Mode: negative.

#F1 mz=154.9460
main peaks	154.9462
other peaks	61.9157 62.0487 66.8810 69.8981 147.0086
Reads as inorganic or metal-containing ion. Confidence 0.65. tR 845 s.

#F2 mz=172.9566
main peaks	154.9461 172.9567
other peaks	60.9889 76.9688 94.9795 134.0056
Reads as inorganic or metal-containing ion. Confidence 0.65. tR 886 s.

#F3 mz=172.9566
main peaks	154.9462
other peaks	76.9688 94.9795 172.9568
Reads as inorganic or metal-containing ion. A better scan would help confirm this. Confidence 0.78. tR 1039 s.

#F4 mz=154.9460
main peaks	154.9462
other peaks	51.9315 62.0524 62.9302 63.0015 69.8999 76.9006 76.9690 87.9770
Reads as inorganic or metal-containing ion. Confidence 0.65. tR 1073 s.

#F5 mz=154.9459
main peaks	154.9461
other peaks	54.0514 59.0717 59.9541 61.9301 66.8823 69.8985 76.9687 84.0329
Reads as inorganic or metal-containing ion. Confidence 0.65. tR 1149 s.

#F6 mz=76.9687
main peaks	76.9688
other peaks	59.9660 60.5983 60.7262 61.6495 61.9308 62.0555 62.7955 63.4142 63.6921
Reads as inorganic or metal-containing ion. A better scan would help confirm this. Confidence 0.78. tR 1163 s.

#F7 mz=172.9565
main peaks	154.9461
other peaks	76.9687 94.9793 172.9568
Reads as inorganic or metal-containing ion. A better scan would help confirm this. Confidence 0.78. tR 1267 s.

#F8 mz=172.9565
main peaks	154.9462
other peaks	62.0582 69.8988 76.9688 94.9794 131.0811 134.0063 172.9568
Reads as inorganic or metal-containing ion. Confidence 0.80. tR 1343 s.

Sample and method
Mass spectrometer: Thermo Q Exactive Orbitrap
Run type: blank
Dataset: Exogenous L-serine supply protects against retinopathy of prematurity in a murine model
Repository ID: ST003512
